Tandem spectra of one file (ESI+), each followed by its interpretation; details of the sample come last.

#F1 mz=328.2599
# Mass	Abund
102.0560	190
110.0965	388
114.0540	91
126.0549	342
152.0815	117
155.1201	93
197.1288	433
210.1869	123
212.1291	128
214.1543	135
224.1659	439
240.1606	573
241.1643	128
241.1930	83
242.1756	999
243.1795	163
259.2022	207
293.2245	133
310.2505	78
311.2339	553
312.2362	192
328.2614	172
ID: Best ion formula, uncertain: C17H34N3O3+. Observed at 3.4 min.
Assigned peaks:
  102.0560 = C4H8NO2+
  110.0965 = C7H12N+
  114.0540 = C5H8NO2+
  126.0549 = C6H8NO2+
  152.0815 = C7H10N3O+
  197.1288 = C10H17N2O2+
  212.1291 = C11H18NO3+
  214.1543 = C10H20N3O2+
  240.1606 = C13H22NO3+
  242.1756 = C13H24NO3+
  259.2022 = C13H27N2O3+
  311.2339 = C17H31N2O3+
  328.2614 = C17H34N3O3+ (precursor)

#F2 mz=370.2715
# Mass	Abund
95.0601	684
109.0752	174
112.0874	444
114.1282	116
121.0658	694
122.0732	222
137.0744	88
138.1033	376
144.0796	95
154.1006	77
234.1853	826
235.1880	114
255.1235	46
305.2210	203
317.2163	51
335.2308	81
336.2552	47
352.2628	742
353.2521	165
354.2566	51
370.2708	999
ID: Fragments with one fitting formula: 114.1282 C7H16N+, 112.0874 C5H10N3+, 95.0601 C5H7N2+. No confident formula. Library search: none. Observed at 3.6 min.

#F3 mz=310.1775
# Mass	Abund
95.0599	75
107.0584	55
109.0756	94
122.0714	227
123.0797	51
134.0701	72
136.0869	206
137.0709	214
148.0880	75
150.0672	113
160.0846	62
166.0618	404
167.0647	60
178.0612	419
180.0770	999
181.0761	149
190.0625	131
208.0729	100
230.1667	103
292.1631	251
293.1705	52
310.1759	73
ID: Best ion formula, uncertain: C15H24N3O4+. Observed at 3.7 min.
Assigned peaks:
  95.0599 = C5H7N2+
  109.0756 = C6H9N2+
  122.0714 = C6H8N3+
  123.0797 = C8H11O+
  136.0869 = C7H10N3+
  137.0709 = C7H9N2O+
  150.0672 = C7H8N3O+
  166.0618 = C7H8N3O2+
  178.0612 = C8H8N3O2+
  180.0770 = C8H10N3O2+
  181.0761 = C12H9N2+
  190.0625 = C11H10O3+•
  310.1759 = C15H24N3O4+ (precursor)

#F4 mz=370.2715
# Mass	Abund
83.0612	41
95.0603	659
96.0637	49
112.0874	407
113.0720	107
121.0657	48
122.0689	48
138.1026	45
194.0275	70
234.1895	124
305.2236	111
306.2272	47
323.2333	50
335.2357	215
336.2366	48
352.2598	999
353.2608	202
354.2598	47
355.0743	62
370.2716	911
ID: Neutral losses: H2O to 352.2598. Fragments with one fitting formula: 112.0874 C5H10N3+, 95.0603 C5H7N2+. Candidate ion formulas, none certain: C19H36N3O4+ (49% of fragment height). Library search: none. Observed at 3.7 min.

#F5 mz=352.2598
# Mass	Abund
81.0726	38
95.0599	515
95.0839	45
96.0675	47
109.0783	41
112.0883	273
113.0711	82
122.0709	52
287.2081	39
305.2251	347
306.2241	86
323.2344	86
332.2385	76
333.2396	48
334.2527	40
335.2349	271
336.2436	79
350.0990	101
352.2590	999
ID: Fragments with one fitting formula: 122.0709 C6H8N3+, 113.0711 C5H9N2O+, 95.0599 C5H7N2+. No confident formula. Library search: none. Observed at 3.7 min.

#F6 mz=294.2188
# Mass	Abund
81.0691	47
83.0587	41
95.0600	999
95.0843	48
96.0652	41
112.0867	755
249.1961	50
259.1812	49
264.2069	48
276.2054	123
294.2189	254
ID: Best ion formula, uncertain: C16H28N3O2+. Observed at 4.0 min.
Assigned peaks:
  81.0691 = C6H9+
  95.0600 = C5H7N2+
  112.0867 = C5H10N3+
  249.1961 = C15H25N2O+
  259.1812 = C16H23N2O+
  264.2069 = C15H26N3O+
  294.2189 = C16H28N3O2+ (precursor)

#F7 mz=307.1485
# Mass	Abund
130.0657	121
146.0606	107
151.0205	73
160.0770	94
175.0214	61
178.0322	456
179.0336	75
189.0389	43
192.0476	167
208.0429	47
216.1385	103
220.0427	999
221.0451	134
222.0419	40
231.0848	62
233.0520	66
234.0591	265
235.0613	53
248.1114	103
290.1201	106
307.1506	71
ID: Candidate ion formulas, none certain: C16H23N2O2S+ (67% of fragment height). The first would be C16H22N2O2S as [M+H]+. Under C16H23N2O2S+: main product ions: 290.1201 C16H20NO2S+, 248.1114 C14H18NOS+, 234.0591 C12H12NO2S+, 231.0848 C14H15OS+, 220.0427 C11H10NO2S+, 216.1385 C14H18NO+, 208.0429 C10H10NO2S+, 192.0476 C10H10NOS+, 178.0322 C9H8NOS+, 175.0214 C10H7OS+, 151.0205 C8H7OS+, 146.0606 C9H8NO+, 130.0657 C9H8N+. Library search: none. Observed at 4.0 min.

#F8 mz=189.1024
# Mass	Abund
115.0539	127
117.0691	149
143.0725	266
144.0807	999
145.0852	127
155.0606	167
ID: [M+H]+ of C11H12N2O; best candidate, uncertain: N-[2-(1H-indol-3-yl)ethyl]formamide, O=CNCCc1c[nH]c2ccccc12. Observed at 4.1 min.
Assigned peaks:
  115.0539 = C9H7+
  117.0691 = C9H9+
  143.0725 = C10H9N+•
  155.0606 = C10H7N2+
Ranked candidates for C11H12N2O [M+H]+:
  N-[2-(1H-indol-3-yl)ethyl]formamide, O=CNCCc1c[nH]c2ccccc12, p=0.54
  N-[1-(1H-indol-3-yl)ethyl]formamide, CC(NC=O)c1c[nH]c2ccccc12, p=0.06
  none of these, p=0.40

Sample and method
Mass spectrometer: maXis
Run type: standard
Method: LC-MS/MS positive mode, maXis Q-ToF
Material: synthetic N-acyl amide mixture from C20:2 fatty acid
Dataset: Synthetic mixtures of acyl amides
Repository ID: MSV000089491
